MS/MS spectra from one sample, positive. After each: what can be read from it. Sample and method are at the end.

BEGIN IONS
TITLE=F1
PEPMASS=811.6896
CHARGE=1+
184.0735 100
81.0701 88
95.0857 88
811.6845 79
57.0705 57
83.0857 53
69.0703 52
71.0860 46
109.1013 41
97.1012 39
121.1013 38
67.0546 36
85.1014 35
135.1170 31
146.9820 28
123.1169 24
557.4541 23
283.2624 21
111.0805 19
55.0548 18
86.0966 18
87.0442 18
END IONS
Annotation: By mass alone: 135.1170 C10H15+, 123.1169 C9H15+, 111.0805 C7H11O+, 109.1013 C8H13+, 97.1012 C7H13+, 95.0857 C7H11+, 87.0442 C4H7O2+, 86.0966 C5H12N+, 85.1014 C6H13+, 83.0857 C6H11+, 81.0701 C6H9+, 71.0860 C5H11+, 69.0703 C5H9+, 67.0546 C5H7+, 57.0705 C4H9+, 55.0548 C4H7+. No formula scored well. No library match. tR 447 s.

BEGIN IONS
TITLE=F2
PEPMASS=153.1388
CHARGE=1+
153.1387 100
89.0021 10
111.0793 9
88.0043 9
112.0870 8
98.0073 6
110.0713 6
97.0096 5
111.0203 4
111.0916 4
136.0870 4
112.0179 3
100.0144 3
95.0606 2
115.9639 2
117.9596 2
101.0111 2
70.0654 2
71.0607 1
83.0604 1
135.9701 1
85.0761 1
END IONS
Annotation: Ion formula C9H17N2+; adduct and structure open. A better scan would help confirm this. tR 453 s.

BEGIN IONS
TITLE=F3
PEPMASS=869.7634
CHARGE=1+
95.0857 100 C7H11+
57.0704 87 C4H9+
81.0700 72 C6H9+
71.0859 60 C5H11+
109.1012 56 C8H13+
869.7623 52 C56H101O6+ (precursor)
69.0703 47 C5H9+
83.0855 47 C6H11+
67.0546 46 C5H7+
97.1013 41 C7H13+
85.1013 32 C6H13+
59.0496 28 C3H7O+
123.1169 24 C9H15+
121.1012 23
87.0443 23 C4H7O2+
613.5164 19 C40H69O4+
135.1172 18 C10H15+
55.0548 12 C4H7+
79.0545 10 C6H7+
93.0702 9 C7H9+
184.0738 9
111.1167 9 C8H15+
END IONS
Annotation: Ion formula probably C56H101O6+. tR 448 s.

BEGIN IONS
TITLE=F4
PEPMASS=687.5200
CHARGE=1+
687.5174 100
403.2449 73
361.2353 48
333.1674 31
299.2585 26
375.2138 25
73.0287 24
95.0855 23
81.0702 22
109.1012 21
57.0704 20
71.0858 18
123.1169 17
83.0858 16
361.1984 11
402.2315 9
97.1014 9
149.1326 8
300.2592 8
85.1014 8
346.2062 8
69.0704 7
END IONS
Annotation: By mass alone: 149.1326 C11H17+, 123.1169 C9H15+, 109.1012 C8H13+, 97.1014 C7H13+, 95.0855 C7H11+, 85.1014 C6H13+, 83.0858 C6H11+, 81.0702 C6H9+, 73.0287 C3H5O2+, 71.0858 C5H11+, 69.0704 C5H9+, 57.0704 C4H9+. No formula scored well. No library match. tR 449 s.

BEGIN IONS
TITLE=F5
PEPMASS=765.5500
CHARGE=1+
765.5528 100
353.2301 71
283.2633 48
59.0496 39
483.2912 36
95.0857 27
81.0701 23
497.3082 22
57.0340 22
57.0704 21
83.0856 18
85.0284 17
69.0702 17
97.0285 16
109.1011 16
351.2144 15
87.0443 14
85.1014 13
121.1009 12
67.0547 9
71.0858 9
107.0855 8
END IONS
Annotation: By mass alone: 109.1011 C8H13+, 107.0855 C8H11+, 97.0285 C5H5O2+, 95.0857 C7H11+, 87.0443 C4H7O2+, 85.1014 C6H13+, 85.0284 C4H5O2+, 83.0856 C6H11+, 81.0701 C6H9+, 71.0858 C5H11+, 69.0702 C5H9+, 67.0547 C5H7+, 59.0496 C3H7O+, 57.0704 C4H9+, 57.0340 C3H5O+. No formula scored well. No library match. tR 450 s.

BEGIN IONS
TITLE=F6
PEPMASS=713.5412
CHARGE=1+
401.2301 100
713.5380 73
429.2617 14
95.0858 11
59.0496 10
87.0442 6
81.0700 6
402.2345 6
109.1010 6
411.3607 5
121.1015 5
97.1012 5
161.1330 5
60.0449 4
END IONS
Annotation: By mass alone: 109.1010 C8H13+, 95.0858 C7H11+, 87.0442 C4H7O2+, 81.0700 C6H9+, 59.0496 C3H7O+. No formula scored well. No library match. tR 449 s.

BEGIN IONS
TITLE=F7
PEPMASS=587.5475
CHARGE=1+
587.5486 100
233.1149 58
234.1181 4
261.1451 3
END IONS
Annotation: Ion formula probably C36H72N2NaO2+. This ion alone may not settle the call. tR 454 s.

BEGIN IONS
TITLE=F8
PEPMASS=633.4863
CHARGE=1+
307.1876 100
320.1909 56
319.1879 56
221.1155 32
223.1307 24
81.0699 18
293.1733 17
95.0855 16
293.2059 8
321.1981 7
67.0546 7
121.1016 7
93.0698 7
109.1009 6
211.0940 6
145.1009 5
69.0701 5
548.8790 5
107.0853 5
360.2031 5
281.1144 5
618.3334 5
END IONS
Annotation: By mass alone: 145.1009 C11H13+, 109.1009 C8H13+, 107.0853 C8H11+, 95.0855 C7H11+, 93.0698 C7H9+, 81.0699 C6H9+, 69.0701 C5H9+, 67.0546 C5H7+. No formula scored well. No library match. tR 450 s.

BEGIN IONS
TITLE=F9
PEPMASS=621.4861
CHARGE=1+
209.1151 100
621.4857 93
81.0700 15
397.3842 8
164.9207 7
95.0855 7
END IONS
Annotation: By mass alone: 95.0855 C7H11+, 81.0700 C6H9+. No formula scored well. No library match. tR 451 s.

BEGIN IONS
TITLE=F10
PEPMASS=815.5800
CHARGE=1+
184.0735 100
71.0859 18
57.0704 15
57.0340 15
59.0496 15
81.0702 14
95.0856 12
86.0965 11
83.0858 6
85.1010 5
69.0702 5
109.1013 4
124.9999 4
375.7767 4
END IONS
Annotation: By mass alone: 95.0856 C7H11+, 86.0965 C5H12N+, 85.1010 C6H13+, 83.0858 C6H11+, 81.0702 C6H9+, 71.0859 C5H11+, 69.0702 C5H9+, 59.0496 C3H7O+, 57.0704 C4H9+, 57.0340 C3H5O+. No formula scored well. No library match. tR 446 s.

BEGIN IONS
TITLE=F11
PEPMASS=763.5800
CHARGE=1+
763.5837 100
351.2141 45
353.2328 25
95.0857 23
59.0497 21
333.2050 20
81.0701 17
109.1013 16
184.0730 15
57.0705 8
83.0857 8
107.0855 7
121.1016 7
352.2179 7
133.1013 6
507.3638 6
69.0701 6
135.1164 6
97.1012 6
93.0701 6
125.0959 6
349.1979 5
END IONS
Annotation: By mass alone: 135.1164 C10H15+, 109.1013 C8H13+, 107.0855 C8H11+, 97.1012 C7H13+, 95.0857 C7H11+, 93.0701 C7H9+, 83.0857 C6H11+, 81.0701 C6H9+, 69.0701 C5H9+, 59.0497 C3H7O+, 57.0705 C4H9+. No formula scored well. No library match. tR 447 s.

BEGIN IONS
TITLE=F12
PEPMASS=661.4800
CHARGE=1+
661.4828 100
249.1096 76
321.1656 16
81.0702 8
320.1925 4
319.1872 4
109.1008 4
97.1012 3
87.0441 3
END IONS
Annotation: By mass alone: 81.0702 C6H9+. Ranked ion formulas (unconfirmed): C38H65N2O7+ (82% of fragment height). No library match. tR 449 s.

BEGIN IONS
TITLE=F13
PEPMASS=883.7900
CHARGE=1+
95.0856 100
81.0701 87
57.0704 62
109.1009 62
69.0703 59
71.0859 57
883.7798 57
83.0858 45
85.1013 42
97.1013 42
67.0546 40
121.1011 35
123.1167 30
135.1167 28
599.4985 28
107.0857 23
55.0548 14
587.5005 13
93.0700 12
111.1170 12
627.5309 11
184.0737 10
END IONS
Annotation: By mass alone: 135.1167 C10H15+, 123.1167 C9H15+, 111.1170 C8H15+, 109.1009 C8H13+, 107.0857 C8H11+, 97.1013 C7H13+, 95.0856 C7H11+, 93.0700 C7H9+, 85.1013 C6H13+, 83.0858 C6H11+, 81.0701 C6H9+, 71.0859 C5H11+, 69.0703 C5H9+, 67.0546 C5H7+, 57.0704 C4H9+, 55.0548 C4H7+. No formula scored well. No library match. tR 449 s.

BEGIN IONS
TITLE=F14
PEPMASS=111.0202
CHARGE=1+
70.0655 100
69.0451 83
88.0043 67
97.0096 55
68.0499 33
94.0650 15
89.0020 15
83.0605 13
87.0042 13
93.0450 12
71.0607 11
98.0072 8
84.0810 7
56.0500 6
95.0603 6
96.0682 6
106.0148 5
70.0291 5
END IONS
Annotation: No formula scored well. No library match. tR 454 s.

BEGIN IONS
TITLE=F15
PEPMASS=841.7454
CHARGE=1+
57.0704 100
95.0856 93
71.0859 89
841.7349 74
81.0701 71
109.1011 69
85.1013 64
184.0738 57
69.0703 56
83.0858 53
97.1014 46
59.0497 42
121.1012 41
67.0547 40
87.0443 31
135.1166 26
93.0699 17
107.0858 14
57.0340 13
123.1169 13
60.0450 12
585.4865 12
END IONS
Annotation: By mass alone: 135.1166 C10H15+, 123.1169 C9H15+, 109.1011 C8H13+, 107.0858 C8H11+, 97.1014 C7H13+, 95.0856 C7H11+, 93.0699 C7H9+, 87.0443 C4H7O2+, 85.1013 C6H13+, 83.0858 C6H11+, 81.0701 C6H9+, 71.0859 C5H11+, 69.0703 C5H9+, 67.0547 C5H7+, 60.0450 C2H6NO+, 59.0497 C3H7O+, 57.0704 C4H9+, 57.0340 C3H5O+. No formula scored well. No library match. tR 448 s.

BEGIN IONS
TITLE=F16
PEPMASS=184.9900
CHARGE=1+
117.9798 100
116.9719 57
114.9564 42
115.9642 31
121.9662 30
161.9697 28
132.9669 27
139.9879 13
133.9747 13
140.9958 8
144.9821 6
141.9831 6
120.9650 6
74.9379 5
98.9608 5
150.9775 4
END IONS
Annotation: Likely inorganic or metal-containing ion. tR 453 s.

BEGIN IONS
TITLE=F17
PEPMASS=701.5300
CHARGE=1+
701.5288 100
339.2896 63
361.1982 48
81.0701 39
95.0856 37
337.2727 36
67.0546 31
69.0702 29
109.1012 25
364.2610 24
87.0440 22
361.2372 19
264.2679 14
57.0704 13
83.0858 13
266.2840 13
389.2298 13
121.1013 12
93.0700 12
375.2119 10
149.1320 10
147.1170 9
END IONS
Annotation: By mass alone: 149.1320 C11H17+, 147.1170 C11H15+, 109.1012 C8H13+, 95.0856 C7H11+, 93.0700 C7H9+, 87.0440 C4H7O2+, 83.0858 C6H11+, 81.0701 C6H9+, 69.0702 C5H9+, 67.0546 C5H7+, 57.0704 C4H9+. Ranked ion formulas (unconfirmed): C38H73N2O9+ (100% of fragment height). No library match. tR 446 s.

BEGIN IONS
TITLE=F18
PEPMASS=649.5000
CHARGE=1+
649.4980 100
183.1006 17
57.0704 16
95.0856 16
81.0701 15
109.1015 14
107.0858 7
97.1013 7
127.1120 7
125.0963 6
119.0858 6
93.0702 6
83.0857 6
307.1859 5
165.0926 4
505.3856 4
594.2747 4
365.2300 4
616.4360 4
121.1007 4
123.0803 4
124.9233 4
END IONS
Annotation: By mass alone: 127.1120 C8H15O+, 119.0858 C9H11+, 109.1015 C8H13+, 107.0858 C8H11+, 97.1013 C7H13+, 95.0856 C7H11+, 93.0702 C7H9+, 83.0857 C6H11+, 81.0701 C6H9+, 57.0704 C4H9+. No formula scored well. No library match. tR 449 s.

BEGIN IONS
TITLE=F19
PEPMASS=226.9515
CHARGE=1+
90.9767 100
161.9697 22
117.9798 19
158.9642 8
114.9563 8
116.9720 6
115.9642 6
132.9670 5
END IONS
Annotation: Likely inorganic or metal-containing ion. tR 454 s.

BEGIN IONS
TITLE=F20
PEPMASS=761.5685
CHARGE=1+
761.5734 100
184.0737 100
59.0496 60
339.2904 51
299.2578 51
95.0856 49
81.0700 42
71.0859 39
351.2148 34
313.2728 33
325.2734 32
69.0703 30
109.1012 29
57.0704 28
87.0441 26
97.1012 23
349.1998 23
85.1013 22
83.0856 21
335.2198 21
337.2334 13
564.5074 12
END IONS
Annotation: By mass alone: 109.1012 C8H13+, 97.1012 C7H13+, 95.0856 C7H11+, 87.0441 C4H7O2+, 85.1013 C6H13+, 83.0856 C6H11+, 81.0700 C6H9+, 71.0859 C5H11+, 69.0703 C5H9+, 59.0496 C3H7O+, 57.0704 C4H9+. No formula scored well. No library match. tR 451 s.

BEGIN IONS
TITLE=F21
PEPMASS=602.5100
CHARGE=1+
602.5117 100 C36H69NNaO4+ (precursor)
261.1460 61 C14H22NaO3+
262.1493 14
195.0625 3 C8H12NaO4+
END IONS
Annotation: Likely the lipid Cer 36:2;O3 (C36H69NO4, [M+Na]+). This ion alone may not settle the call. tR 447 s.

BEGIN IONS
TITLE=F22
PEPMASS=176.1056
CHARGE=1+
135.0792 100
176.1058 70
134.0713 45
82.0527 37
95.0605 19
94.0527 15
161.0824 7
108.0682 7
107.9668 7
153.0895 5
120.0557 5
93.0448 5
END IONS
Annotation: By mass alone: 134.0713 C7H8N3+, 120.0557 C6H6N3+. No formula scored well. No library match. tR 453 s.

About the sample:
Organism or sample type: Homo sapiens
Instrument: Q Exactive
Study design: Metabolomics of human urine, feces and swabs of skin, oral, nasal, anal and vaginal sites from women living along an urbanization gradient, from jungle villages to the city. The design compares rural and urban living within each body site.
Clinical group: healthy
Extract: ethanol-water (9:1)
Material: vagina
Method: C18 positive ESI, Q Exactive
Title: Amerindians UrbanizationGradient
Keywords: feces, urine, skin, urban
Accession: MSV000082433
